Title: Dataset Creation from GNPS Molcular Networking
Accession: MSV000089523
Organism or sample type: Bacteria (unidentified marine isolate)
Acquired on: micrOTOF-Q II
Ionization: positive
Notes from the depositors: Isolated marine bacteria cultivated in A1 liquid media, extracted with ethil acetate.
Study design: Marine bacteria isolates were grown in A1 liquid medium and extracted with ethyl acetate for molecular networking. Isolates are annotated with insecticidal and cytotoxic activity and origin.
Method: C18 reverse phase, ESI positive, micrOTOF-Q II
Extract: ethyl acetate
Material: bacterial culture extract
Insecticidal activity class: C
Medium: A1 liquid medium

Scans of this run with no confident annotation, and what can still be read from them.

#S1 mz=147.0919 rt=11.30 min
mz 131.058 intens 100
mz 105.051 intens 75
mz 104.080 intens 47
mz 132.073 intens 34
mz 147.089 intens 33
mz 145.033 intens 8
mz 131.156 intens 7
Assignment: Best ion formula, uncertain: C9H11N2+. Some main peaks are unassigned, so the spectrum may be mixed.

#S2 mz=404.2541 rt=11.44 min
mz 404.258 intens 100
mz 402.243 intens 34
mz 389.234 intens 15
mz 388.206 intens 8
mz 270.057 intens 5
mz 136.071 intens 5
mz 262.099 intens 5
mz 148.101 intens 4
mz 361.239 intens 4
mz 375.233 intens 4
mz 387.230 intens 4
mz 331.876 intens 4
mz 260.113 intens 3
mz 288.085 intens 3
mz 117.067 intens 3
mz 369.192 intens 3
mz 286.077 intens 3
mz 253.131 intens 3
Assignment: Formula candidates: C19H38N3O4S+ (61% of fragment height).

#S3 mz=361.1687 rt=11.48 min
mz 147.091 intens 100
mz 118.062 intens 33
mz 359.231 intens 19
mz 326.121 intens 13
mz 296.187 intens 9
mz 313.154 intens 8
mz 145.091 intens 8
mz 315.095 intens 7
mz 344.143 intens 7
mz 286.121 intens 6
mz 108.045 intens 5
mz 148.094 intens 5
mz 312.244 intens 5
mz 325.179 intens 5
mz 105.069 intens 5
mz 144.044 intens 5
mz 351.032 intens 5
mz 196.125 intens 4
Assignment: Formula candidates: C18H25N4O2S+ (68% of fragment height).

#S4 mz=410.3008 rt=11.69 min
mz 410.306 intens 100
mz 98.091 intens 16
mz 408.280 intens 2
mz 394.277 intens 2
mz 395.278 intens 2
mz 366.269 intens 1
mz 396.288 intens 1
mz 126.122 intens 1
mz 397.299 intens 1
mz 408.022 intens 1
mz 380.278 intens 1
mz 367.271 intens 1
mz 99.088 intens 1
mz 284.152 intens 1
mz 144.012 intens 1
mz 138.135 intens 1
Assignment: Ion C27H40NO2+, likely [M+H]+ of C27H39NO2; structure open.

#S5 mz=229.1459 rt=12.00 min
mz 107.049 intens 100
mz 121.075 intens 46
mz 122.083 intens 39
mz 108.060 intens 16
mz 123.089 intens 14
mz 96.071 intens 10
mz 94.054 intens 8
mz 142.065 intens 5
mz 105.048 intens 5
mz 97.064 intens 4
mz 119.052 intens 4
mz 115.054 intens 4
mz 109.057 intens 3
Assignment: Formula candidates: C13H17N4+ (54% of fragment height).

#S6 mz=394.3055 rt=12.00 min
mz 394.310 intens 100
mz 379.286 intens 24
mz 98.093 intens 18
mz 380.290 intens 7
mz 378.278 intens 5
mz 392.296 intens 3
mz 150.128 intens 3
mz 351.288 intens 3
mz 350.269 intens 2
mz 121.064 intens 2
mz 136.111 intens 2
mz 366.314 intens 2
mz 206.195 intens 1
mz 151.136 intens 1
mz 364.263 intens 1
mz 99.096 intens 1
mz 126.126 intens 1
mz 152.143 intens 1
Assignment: Best ion formula, uncertain: C27H40NO+.
Structure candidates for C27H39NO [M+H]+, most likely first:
- CC1CCC2C(C)C3C(CC4C5CCC6=CC(=O)C=CC6(C)C5CCC43C)N2C1 (in silico) (16%)
- something else (84%)
Peak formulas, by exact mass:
- m/z 121.064 C8H9O+
- m/z 126.126 C8H16N+
- m/z 136.111 C9H14N+
- m/z 150.128 C10H16N+
- m/z 152.143 C10H18N+
- m/z 364.263 C25H34NO+ (loss of C2H6)
- m/z 366.314 C26H40N+ (loss of CO)
- m/z 378.278 C26H36NO+ (loss of CH4)
- m/z 394.310 C27H40NO+ (precursor)

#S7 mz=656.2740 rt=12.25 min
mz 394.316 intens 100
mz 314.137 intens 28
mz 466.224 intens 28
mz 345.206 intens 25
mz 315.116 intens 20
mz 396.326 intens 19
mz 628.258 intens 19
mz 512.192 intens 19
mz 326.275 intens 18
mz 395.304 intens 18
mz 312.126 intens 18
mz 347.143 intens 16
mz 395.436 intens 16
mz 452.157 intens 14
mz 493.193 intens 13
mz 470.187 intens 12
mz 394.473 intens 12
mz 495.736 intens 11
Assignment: Formula candidates: C27H46NO17+ (79% of fragment height).

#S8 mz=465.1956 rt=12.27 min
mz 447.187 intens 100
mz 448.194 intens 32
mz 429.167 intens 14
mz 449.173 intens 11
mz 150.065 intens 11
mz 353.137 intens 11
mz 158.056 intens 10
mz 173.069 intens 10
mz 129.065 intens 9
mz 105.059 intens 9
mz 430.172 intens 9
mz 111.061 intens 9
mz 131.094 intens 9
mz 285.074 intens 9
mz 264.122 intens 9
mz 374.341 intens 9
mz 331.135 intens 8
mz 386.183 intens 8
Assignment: Formula candidates: C22H27F2N4O5+ (96% of fragment height).

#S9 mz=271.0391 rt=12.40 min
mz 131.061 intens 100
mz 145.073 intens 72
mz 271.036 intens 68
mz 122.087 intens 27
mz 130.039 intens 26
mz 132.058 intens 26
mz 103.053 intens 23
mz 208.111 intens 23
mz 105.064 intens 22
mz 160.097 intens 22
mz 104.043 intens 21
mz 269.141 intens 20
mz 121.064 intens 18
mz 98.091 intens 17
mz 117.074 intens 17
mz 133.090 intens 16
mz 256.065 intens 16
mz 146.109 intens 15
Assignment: Formula candidates: C10H11N2O5S+ (49% of fragment height). Small ions: 105.064 C3H9N2O2+.

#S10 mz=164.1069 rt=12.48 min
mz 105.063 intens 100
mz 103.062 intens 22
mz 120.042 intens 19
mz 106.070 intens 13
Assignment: Best ion formula, uncertain: C10H14NO+. Some main peaks are unassigned, so the spectrum may be mixed.

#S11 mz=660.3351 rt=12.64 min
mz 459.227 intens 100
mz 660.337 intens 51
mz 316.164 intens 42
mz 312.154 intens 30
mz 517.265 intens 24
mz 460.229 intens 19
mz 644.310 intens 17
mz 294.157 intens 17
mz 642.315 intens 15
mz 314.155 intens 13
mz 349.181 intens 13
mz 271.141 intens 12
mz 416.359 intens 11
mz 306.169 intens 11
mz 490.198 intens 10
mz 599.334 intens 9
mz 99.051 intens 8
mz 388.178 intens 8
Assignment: Best ion formula, uncertain: C31H46N7O9+.
Structure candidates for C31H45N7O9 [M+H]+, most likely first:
- Actinoramide D, COCC(=O)NC(C(=O)N1N=CCCC1C(=O)NC(Cc1ccccc1)C(O)C(C)C(=O)NC1CCN(C(N)=O)C1=O)C(O)C(C)C (38%)
- COCC(=O)NC(C(=O)C(C)C)C(O)N1N=CCCC1C(=O)NC(Cc1ccccc1)C(O)C(C)C(=O)NC1CCN(C(N)=O)C1=O (9%)
- COCC(=O)NC(C(=O)N1NCC=CC1C(=O)NC(Cc1ccccc1)C(O)C(C)C(=O)NC1CCN(C(N)=O)C1=O)C(O)C(C)C (in silico) (3%)
- something else (50%)
Peak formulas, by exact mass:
- m/z 490.198 C21H28N7O7+
- m/z 642.315 C31H44N7O8+ (loss of H2O)
- m/z 660.337 C31H46N7O9+ (precursor)

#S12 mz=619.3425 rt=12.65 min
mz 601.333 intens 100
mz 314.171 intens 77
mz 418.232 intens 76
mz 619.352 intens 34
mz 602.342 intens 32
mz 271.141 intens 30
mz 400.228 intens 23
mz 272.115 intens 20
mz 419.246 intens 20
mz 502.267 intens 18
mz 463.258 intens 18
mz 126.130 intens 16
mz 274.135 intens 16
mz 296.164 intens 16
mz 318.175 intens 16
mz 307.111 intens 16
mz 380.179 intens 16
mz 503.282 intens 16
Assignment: Formula candidates: C29H51N2O12+ (92% of fragment height). Mass differences fit H2O to 601.333.

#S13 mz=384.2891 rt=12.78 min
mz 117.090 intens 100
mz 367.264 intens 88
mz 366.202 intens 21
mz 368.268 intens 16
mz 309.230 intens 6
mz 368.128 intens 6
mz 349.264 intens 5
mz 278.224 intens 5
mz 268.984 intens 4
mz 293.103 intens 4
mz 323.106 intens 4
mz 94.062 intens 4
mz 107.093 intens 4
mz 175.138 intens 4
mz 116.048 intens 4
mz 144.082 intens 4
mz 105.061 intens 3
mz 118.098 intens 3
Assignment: Formula candidates: C25H38NO2+ (52% of fragment height). The first would be C25H37NO2 as [M+H]+. Under C25H38NO2+: assigned ions: 367.264 C25H35O2+, 117.090 C6H13O2+.

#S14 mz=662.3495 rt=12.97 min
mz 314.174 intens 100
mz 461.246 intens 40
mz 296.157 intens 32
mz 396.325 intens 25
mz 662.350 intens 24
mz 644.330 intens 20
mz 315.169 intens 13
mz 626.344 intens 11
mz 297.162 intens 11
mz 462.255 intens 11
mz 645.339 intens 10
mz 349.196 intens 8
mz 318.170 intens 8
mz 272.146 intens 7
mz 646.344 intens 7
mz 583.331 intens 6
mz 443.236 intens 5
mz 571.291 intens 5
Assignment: Ion C31H48N7O9+, likely [M+H]+ of C31H47N7O9; structure open.
Structure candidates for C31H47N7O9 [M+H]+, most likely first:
- Padanamide A, COCC(=O)NC(C(=O)N1NCCCC1C(=O)NC(Cc1ccccc1)C(O)C(C)C(=O)NC1CCN(C(N)=O)C1=O)C(O)C(C)C (45%)
- COCC(=O)NC(C(=O)C(C)C)C(O)N1NCCCC1C(=O)NC(Cc1ccccc1)C(O)C(C)C(=O)NC1CCN(C(N)=O)C1=O (15%)
- something else (40%)
Peak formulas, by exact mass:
- m/z 315.169 C18H23N2O3+
- m/z 571.291 C28H39N6O7+ (loss of C3H9NO2)
- m/z 644.330 C31H46N7O8+ (loss of H2O)
- m/z 662.350 C31H48N7O9+ (precursor)

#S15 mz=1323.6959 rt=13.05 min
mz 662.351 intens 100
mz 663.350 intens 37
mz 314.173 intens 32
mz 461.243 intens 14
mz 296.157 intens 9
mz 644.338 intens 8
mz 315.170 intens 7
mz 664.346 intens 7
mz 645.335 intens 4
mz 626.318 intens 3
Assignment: Best ion formula, uncertain: C62H95N14O18+. This ion alone may not settle the call. Some main peaks are unassigned, so the spectrum may be mixed.

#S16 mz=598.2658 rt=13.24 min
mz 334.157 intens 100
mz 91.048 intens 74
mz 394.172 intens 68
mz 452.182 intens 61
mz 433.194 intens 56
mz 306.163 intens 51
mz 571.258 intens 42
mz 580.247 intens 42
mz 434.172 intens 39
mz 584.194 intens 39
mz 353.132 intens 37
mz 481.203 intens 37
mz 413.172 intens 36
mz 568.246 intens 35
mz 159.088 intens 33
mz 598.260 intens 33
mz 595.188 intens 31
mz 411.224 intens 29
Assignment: Best ion formula, uncertain: C33H36N5O6+.
Peak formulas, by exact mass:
- m/z 159.088 C5H11N4O2+
- m/z 306.163 C12H24N3O6+
- m/z 571.258 C32H35N4O6+ (loss of HCN)
- m/z 580.247 C33H34N5O5+ (loss of H2O)
- m/z 598.260 C33H36N5O6+ (precursor)

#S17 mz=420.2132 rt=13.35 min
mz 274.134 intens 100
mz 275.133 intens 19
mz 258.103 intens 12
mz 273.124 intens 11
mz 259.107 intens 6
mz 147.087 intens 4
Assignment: Formula candidates: C21H30N3O6+ (97% of fragment height).

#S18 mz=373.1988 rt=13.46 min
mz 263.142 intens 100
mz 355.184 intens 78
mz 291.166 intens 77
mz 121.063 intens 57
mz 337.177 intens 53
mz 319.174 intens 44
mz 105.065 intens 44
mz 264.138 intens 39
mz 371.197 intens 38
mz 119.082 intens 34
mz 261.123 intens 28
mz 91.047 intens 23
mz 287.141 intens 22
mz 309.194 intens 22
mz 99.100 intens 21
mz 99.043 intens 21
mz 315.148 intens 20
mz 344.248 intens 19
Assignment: Mass differences fit H2O to 355.184, 2 H2O to 337.177.

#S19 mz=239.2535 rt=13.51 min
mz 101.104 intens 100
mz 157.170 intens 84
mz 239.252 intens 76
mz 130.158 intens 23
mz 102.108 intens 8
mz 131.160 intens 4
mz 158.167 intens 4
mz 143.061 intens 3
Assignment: No annotation.

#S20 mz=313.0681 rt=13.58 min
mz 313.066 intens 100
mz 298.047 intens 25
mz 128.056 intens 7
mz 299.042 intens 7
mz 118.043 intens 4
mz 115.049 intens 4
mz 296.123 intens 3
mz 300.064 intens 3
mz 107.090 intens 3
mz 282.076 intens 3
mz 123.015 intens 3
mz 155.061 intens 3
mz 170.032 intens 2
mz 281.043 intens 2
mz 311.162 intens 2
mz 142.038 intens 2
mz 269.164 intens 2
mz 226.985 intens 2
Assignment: Best ion formula, uncertain: C17H13O6+. A better scan would help confirm this.

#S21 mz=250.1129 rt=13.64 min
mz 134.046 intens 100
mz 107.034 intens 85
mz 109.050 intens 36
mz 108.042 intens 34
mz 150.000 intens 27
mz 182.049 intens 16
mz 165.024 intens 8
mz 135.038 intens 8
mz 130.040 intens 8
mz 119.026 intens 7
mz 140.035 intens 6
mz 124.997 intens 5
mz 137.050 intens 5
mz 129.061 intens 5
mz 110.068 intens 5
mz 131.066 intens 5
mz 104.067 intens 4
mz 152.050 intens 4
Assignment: Ion C11H16N5S+, likely [M+H]+ of C11H15N5S; structure open.
Structure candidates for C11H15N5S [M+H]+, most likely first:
- N-(3-methylbut-2-enyl)-2-methylsulfanyl-7H-purin-6-amine, CSc1nc(NCC=C(C)C)c2[nH]cnc2n1 (38%)
- N-(3-methylbut-1-enyl)-2-methylsulfanyl-7H-purin-6-amine, CSc1nc(NC=CC(C)C)c2[nH]cnc2n1 (7%)
- N-(3-methylbut-3-enyl)-2-methylsulfanyl-7H-purin-6-amine, C=C(C)CCNc1nc(SC)nc2nc[nH]c12 (4%)
- 2-methylsulfanyl-N-pent-1-enyl-7H-purin-6-amine, CCCC=CNc1nc(SC)nc2nc[nH]c12 (3%)
- something else (48%)
Peak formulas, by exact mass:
- m/z 107.034 C4H3N4+
- m/z 109.050 C4H5N4+
- m/z 130.040 C7H4N3+
- m/z 134.046 C5H4N5+
- m/z 165.024 C6H5N4S+ (loss of C5H11N)
- m/z 182.049 C6H8N5S+ (loss of C5H8)

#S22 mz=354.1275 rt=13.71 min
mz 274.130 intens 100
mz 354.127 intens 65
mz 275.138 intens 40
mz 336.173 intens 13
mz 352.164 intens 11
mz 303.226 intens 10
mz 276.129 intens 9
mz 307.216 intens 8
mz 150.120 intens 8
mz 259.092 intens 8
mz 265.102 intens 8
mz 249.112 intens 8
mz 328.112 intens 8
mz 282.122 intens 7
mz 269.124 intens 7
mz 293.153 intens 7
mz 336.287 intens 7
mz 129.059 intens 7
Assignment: Formula candidates: C19H20N3O2S+ (61% of fragment height).

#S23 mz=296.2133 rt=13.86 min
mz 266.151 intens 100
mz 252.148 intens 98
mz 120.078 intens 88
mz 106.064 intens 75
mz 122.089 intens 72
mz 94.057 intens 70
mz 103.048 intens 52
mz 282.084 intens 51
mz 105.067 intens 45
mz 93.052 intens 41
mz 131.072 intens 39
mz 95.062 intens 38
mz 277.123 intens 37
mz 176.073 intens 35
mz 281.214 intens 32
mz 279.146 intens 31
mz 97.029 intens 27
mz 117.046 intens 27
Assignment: Small ions: 95.062 C5H7N2+.

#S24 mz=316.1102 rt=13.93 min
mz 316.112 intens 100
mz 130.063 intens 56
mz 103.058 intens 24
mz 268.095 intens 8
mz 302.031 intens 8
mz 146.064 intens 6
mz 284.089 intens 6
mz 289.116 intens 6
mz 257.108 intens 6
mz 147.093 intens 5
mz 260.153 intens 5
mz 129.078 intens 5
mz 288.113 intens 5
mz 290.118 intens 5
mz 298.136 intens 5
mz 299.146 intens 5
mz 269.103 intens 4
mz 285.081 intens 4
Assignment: Formula candidates: C16H18N3O2S+ (49% of fragment height).

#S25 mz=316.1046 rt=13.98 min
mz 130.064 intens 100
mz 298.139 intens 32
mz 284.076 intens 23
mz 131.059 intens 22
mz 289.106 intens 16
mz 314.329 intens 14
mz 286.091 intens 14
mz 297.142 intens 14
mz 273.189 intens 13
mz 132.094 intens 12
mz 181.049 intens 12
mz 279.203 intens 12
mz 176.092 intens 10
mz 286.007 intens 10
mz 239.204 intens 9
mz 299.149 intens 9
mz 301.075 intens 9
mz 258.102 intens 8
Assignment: Mass differences fit CH2O to 286.091, CH4O to 284.076.
